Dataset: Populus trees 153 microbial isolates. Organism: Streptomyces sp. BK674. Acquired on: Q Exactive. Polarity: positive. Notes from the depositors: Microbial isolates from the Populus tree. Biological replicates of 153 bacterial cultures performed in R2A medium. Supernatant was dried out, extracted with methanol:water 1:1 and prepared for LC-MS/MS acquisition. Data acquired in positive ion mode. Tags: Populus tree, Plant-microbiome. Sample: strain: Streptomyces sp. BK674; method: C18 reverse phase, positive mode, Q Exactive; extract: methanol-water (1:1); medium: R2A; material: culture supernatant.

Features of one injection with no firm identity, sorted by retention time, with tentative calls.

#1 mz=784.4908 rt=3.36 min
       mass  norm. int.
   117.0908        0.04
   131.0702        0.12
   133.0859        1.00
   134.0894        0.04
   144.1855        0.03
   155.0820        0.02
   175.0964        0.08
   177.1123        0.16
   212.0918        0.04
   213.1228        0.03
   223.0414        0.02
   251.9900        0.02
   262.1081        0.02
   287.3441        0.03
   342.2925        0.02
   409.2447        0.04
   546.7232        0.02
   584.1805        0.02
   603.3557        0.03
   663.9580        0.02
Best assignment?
[M+NH4]+ of C34H70O18; best candidate, uncertain: HO-PEG17-OH, OCCOCCOCCOCCOCCOCCOCCOCCOCCOCCOCCOCCOCCOCCOCCOCCOCCO. Class: Organooxygen compounds.
Peaks:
117.0908 C6H13O2+
131.0702 C6H11O3+
133.0859 C6H13O3+
175.0964 C8H15O4+
177.1123 C8H17O4+
212.0918 C10H14NO4+
409.2447 C19H37O9+
Candidates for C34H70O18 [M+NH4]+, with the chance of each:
HO-PEG17-OH, OCCOCCOCCOCCOCCOCCOCCOCCOCCOCCOCCOCCOCCOCCOCCOCCOCCO (56%)
none of these (44%)

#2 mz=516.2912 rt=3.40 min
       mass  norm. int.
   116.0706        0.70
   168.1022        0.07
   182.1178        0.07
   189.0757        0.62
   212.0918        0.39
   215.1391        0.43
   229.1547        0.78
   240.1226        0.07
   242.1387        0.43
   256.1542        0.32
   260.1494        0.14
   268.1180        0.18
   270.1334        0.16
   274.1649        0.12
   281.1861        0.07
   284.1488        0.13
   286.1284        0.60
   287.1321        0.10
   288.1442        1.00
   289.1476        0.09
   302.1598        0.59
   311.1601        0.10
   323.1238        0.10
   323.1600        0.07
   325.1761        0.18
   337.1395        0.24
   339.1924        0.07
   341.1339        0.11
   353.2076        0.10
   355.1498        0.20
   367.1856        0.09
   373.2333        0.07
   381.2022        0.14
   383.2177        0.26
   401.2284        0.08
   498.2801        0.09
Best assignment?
Likely formula C24H41N3O9 ([M+H]+, ion C24H42N3O9+).
Peaks:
116.0706 C5H10NO2+
168.1022 C9H14NO2+
182.1178 C10H16NO2+
189.0757 C8H13O5+
212.0918 C10H14NO4+
215.1391 C10H19N2O3+
229.1547 C11H21N2O3+
240.1226 C12H18NO4+
242.1387 C12H20NO4+
256.1542 C13H22NO4+
260.1494 C12H22NO5+
268.1180 C13H18NO5+
270.1334 C13H20NO5+
274.1649 C13H24NO5+
281.1861 C15H25N2O3+
284.1488 C14H22NO5+
286.1284 C13H20NO6+
288.1442 C13H22NO6+
302.1598 C14H24NO6+
311.1601 C15H23N2O5+
323.1600 C16H23N2O5+
325.1761 C16H25N2O5+
339.1924 C17H27N2O5+
341.1339 C15H21N2O7+
353.2076 C18H29N2O5+
355.1498 C16H23N2O7+
367.1856 C18H27N2O6+
373.2333 C18H33N2O6+
381.2022 C19H29N2O6+
383.2177 C19H31N2O6+
401.2284 C19H33N2O7+
498.2801 C24H40N3O8+

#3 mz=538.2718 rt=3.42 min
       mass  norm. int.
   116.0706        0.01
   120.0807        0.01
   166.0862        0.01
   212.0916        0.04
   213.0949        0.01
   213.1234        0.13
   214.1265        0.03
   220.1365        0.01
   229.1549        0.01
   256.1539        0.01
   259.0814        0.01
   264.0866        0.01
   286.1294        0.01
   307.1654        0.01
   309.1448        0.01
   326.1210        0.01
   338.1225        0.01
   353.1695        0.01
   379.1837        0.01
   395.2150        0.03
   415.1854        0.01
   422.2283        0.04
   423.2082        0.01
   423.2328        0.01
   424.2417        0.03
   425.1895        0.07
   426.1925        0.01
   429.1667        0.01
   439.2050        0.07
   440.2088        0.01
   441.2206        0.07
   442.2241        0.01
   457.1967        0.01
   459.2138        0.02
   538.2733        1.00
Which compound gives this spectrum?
Ion formula probably C24H41N3NaO9+. This ion alone may not settle the call.
Peaks:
116.0706 C5H10NO2+
120.0807 C8H10N+
166.0862 C9H12NO2+
212.0916 C10H14NO4+
213.1234 C10H17N2O3+
229.1549 C11H21N2O3+
256.1539 C13H22NO4+
259.0814 C11H15O7+
264.0866 C13H14NO5+
286.1294 C13H20NO6+
307.1654 C16H23N2O4+
309.1448 C15H21N2O5+
353.1695 C15H26N2NaO6+
379.1837 C17H28N2NaO6+
395.2150 C18H32N2NaO6+
415.1854 C22H27N2O6+
422.2283 C21H32N3O6+
424.2417 C19H35N3NaO6+
425.1895 C18H30N2NaO8+
439.2050 C19H32N2NaO8+
441.2206 C19H34N2NaO8+
538.2733 precursor

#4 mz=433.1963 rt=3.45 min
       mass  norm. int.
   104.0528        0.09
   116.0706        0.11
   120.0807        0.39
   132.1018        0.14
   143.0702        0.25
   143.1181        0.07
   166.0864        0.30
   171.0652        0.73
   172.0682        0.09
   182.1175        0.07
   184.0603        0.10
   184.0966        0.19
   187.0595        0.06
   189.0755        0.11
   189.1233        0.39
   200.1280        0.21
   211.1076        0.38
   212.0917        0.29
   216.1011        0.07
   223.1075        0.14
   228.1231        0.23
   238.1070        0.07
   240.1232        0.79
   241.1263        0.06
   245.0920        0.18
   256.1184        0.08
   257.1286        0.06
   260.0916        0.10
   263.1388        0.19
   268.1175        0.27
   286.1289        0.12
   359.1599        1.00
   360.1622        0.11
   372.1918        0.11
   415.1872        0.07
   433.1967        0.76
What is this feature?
Likely formula C22H28N2O7 ([M+H]+, ion C22H29N2O7+).
Peaks:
116.0706 C5H10NO2+
120.0807 C8H10N+
132.1018 C6H14NO2+
143.0702 C7H11O3+
143.1181 C7H15N2O+
166.0864 C9H12NO2+
171.0652 C8H11O4+
182.1175 C10H16NO2+
184.0603 C8H10NO4+
184.0966 C9H14NO3+
187.0595 C8H11O5+
189.0755 C8H13O5+
189.1233 C8H17N2O3+
200.1280 C10H18NO3+
211.1076 C10H15N2O3+
212.0917 C10H14NO4+
216.1011 C13H14NO2+
223.1075 C11H15N2O3+
228.1231 C11H18NO4+
238.1070 C12H16NO4+
240.1232 C12H18NO4+
245.0920 C13H13N2O3+
256.1184 C12H18NO5+
257.1286 C15H17N2O2+
260.0916 C14H14NO4+
263.1388 C14H19N2O3+
268.1175 C13H18NO5+
286.1289 C13H20NO6+
359.1599 C19H23N2O5+
415.1872 C22H27N2O6+
433.1967 precursor

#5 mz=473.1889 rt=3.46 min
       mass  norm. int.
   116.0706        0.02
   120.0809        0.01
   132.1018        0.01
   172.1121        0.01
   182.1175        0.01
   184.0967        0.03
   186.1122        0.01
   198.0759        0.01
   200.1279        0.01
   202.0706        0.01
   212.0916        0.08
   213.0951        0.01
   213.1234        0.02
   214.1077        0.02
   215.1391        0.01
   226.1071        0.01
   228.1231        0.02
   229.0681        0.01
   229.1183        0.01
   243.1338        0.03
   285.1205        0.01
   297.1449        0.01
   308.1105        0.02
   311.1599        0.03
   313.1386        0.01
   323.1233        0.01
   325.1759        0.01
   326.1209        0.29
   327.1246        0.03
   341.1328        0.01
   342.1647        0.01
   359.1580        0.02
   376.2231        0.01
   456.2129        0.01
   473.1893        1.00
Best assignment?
Likely formula C22H30N2O8 ([M+Na]+, ion C22H30N2NaO8+). Class: Carboxylic acids and derivatives. This ion alone may not settle the call.
Peaks:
116.0706 C5H10NO2+
120.0809 C8H10N+
184.0967 C9H14NO3+
198.0759 C9H12NO4+
212.0916 C10H14NO4+
213.1234 C10H17N2O3+
214.1077 C10H16NO4+
215.1391 C10H19N2O3+
228.1231 C11H18NO4+
243.1338 C11H19N2O4+
308.1105 C13H19NNaO6+
311.1599 C15H23N2O5+
326.1209 C13H21NNaO7+
359.1580 C17H24N2NaO5+
473.1893 precursor

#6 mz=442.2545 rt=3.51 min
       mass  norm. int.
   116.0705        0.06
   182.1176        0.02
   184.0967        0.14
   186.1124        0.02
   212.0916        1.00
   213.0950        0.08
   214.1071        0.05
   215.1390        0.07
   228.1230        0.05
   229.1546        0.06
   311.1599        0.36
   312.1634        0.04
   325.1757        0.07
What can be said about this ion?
Likely formula C21H35N3O7 ([M+H]+, ion C21H36N3O7+).
Peaks:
116.0705 C5H10NO2+
184.0967 C9H14NO3+
212.0916 C10H14NO4+
214.1071 C10H16NO4+
215.1390 C10H19N2O3+
228.1230 C11H18NO4+
229.1546 C11H21N2O3+
311.1599 C15H23N2O5+
325.1757 C16H25N2O5+

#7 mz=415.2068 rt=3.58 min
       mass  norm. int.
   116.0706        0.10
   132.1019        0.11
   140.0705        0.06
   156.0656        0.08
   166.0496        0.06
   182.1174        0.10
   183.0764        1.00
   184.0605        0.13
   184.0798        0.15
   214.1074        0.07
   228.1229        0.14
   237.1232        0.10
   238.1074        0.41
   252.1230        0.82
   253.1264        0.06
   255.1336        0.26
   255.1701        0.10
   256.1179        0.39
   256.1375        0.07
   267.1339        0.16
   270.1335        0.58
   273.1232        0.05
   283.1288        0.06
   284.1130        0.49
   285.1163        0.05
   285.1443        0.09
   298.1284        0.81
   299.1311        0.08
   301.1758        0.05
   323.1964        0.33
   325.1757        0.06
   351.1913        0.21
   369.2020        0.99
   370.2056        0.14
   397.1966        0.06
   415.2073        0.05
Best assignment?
Likely formula C19H30N2O8 ([M+H]+, ion C19H31N2O8+).
Peaks:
116.0706 C5H10NO2+
132.1019 C6H14NO2+
140.0705 C7H10NO2+
156.0656 C7H10NO3+
166.0496 C8H8NO3+
182.1174 C10H16NO2+
183.0764 C8H11N2O3+
184.0605 C8H10NO4+
214.1074 C10H16NO4+
228.1229 C11H18NO4+
237.1232 C12H17N2O3+
238.1074 C12H16NO4+
252.1230 C13H18NO4+
255.1336 C12H19N2O4+
255.1701 C13H23N2O3+
256.1179 C12H18NO5+
267.1339 C13H19N2O4+
270.1335 C13H20NO5+
283.1288 C13H19N2O5+
284.1130 C13H18NO6+
285.1443 C13H21N2O5+
298.1284 C14H20NO6+
301.1758 C14H25N2O5+
323.1964 C17H27N2O4+
325.1757 C16H25N2O5+
351.1913 C18H27N2O5+
369.2020 C18H29N2O6+
397.1966 C19H29N2O7+
415.2073 precursor

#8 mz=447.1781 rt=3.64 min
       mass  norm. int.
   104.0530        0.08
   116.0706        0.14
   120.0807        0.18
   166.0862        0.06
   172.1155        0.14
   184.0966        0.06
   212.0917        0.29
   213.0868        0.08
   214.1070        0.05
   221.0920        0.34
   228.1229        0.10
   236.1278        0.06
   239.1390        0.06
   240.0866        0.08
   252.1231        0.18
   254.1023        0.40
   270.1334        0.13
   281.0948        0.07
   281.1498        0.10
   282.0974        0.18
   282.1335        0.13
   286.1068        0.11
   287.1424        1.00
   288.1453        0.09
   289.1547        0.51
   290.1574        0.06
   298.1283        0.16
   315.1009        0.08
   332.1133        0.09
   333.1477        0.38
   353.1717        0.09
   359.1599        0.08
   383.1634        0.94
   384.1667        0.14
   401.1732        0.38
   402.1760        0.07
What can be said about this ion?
Reads as calcium adduct ion (CaC15H36N2O8Cl+).

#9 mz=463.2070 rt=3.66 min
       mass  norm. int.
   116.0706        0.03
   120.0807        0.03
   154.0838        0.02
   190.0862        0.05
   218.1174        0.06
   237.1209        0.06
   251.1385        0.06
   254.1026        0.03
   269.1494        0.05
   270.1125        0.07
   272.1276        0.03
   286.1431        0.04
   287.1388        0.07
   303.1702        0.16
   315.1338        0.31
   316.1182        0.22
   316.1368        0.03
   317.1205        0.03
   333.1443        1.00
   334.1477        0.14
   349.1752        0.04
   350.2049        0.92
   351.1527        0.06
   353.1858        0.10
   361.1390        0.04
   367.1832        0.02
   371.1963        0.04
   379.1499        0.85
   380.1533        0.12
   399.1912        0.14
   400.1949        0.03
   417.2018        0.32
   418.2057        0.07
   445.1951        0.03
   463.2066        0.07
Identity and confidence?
Likely formula C23H30N2O8 ([M+H]+, ion C23H31N2O8+). Class: Carboxylic acids and derivatives.
Peaks:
190.0862 C11H12NO2+
218.1174 C13H16NO2+
251.1385 C13H19N2O3+
269.1494 C13H21N2O4+
270.1125 C16H16NO3+
287.1388 C16H19N2O3+
303.1702 C17H23N2O3+
315.1338 C17H19N2O4+
316.1182 C17H18NO5+
333.1443 C17H21N2O5+
349.1752 C18H25N2O5+
353.1858 C21H25N2O3+
361.1390 C18H21N2O6+
371.1963 C21H27N2O4+
379.1499 C18H23N2O7+
399.1912 C22H27N2O5+
417.2018 C22H29N2O6+
463.2066 precursor

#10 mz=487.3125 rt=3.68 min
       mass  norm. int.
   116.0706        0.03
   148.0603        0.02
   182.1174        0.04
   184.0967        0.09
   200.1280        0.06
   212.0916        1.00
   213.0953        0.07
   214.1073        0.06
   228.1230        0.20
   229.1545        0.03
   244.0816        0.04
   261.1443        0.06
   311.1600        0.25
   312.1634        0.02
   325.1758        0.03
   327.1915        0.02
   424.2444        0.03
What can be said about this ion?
Ion formula probably C23H43N4O7+. This ion alone may not settle the call.
Peaks:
184.0967 C9H14NO3+
200.1280 C10H18NO3+
212.0916 C10H14NO4+
214.1073 C10H16NO4+
228.1230 C11H18NO4+
261.1443 C11H21N2O5+
311.1600 C15H23N2O5+

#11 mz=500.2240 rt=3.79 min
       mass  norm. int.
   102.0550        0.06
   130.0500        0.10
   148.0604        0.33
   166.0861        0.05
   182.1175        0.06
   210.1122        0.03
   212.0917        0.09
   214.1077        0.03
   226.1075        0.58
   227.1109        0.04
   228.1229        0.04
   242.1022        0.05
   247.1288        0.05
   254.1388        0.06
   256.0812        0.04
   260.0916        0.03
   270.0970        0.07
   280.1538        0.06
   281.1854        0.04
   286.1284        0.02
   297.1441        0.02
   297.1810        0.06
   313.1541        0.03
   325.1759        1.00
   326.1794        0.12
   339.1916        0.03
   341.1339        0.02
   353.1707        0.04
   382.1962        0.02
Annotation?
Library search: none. Tentative formulas, best first: C22H34N3O10+ (score 0.18, explains 95%). Fragments with one fitting formula: 130.0500 C5H8NO3+, 102.0550 C4H8NO2+.

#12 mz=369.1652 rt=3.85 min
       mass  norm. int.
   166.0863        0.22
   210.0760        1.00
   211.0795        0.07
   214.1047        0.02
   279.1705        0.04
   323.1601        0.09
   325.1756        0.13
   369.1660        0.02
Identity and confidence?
Likely formula C17H24N2O7 ([M+H]+, ion C17H25N2O7+). Class: Carboxylic acids and derivatives.
Peaks:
166.0863 C9H12NO2+
210.0760 C10H12NO4+
323.1601 C16H23N2O5+
325.1756 C16H25N2O5+
369.1660 precursor

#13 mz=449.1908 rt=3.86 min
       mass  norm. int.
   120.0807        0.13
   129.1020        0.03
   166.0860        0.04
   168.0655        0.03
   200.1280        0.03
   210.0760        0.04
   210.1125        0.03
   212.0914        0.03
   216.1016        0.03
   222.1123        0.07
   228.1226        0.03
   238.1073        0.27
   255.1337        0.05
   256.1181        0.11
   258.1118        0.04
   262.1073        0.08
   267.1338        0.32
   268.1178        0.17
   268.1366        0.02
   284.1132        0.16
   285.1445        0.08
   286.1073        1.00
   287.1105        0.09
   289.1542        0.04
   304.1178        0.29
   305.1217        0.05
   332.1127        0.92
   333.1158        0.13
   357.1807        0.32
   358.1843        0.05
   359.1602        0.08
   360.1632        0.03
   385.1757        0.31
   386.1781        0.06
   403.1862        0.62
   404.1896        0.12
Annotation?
Likely formula C22H28N2O8 ([M+H]+, ion C22H29N2O8+). Class: Carboxylic acids and derivatives.
Peaks:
120.0807 C8H10N+
166.0860 C9H12NO2+
210.0760 C10H12NO4+
222.1123 C12H16NO3+
238.1073 C12H16NO4+
255.1337 C12H19N2O4+
256.1181 C12H18NO5+
262.1073 C14H16NO4+
267.1338 C13H19N2O4+
268.1178 C13H18NO5+
284.1132 C13H18NO6+
285.1445 C13H21N2O5+
286.1073 C16H16NO4+
289.1542 C16H21N2O3+
304.1178 C16H18NO5+
332.1127 C17H18NO6+
357.1807 C20H25N2O4+
359.1602 C19H23N2O5+
385.1757 C21H25N2O5+
403.1862 C21H27N2O6+

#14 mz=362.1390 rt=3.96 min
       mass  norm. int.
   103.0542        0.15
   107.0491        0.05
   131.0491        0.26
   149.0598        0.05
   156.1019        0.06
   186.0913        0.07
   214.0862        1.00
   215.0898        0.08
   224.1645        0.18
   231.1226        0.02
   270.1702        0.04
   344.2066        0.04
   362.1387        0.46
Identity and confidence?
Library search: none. Tentative formulas, best first: C14H24N3O6S+ (score 0.09, explains 93%). Fragments with one fitting formula: 156.1019 C8H14NO2+, 107.0491 C7H7O+, 103.0542 C8H7+.

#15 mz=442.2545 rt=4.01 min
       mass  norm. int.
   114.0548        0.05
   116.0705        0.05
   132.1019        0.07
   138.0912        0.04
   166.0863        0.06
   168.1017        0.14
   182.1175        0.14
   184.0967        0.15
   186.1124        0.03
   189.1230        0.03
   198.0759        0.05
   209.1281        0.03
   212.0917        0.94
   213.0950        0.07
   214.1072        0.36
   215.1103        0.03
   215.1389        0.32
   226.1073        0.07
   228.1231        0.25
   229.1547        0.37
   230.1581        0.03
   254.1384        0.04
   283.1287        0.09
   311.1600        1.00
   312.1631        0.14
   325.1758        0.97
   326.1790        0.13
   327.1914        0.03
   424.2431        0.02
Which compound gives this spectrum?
Likely formula C21H35N3O7 ([M+H]+, ion C21H36N3O7+).
Peaks:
114.0548 C5H8NO2+
116.0705 C5H10NO2+
132.1019 C6H14NO2+
138.0912 C8H12NO+
166.0863 C9H12NO2+
168.1017 C9H14NO2+
182.1175 C10H16NO2+
184.0967 C9H14NO3+
198.0759 C9H12NO4+
212.0917 C10H14NO4+
214.1072 C10H16NO4+
215.1389 C10H19N2O3+
226.1073 C11H16NO4+
228.1231 C11H18NO4+
229.1547 C11H21N2O3+
283.1287 C13H19N2O5+
311.1600 C15H23N2O5+
325.1758 C16H25N2O5+

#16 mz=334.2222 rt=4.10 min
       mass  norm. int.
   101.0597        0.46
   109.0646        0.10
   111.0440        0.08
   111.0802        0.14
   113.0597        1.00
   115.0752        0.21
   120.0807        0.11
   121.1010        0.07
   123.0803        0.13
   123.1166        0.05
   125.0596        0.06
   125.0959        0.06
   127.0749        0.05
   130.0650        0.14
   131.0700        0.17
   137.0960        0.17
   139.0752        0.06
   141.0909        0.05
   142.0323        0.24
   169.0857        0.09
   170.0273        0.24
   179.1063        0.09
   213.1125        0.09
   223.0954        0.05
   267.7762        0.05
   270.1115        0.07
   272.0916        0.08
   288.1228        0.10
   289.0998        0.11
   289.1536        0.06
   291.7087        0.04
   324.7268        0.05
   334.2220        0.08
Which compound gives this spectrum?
Likely formula C16H28O6 ([M+NH4]+, ion C16H32NO6+).
Peaks:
101.0597 C5H9O2+
109.0646 C7H9O+
111.0440 C6H7O2+
111.0802 C7H11O+
113.0597 C6H9O2+
115.0752 C6H11O2+
121.1010 C9H13+
123.0803 C8H11O+
123.1166 C9H15+
125.0596 C7H9O2+
125.0959 C8H13O+
127.0749 C7H11O2+
131.0700 C6H11O3+
137.0960 C9H13O+
139.0752 C8H11O2+
141.0909 C8H13O2+
169.0857 C9H13O3+
179.1063 C11H15O2+
334.2220 precursor
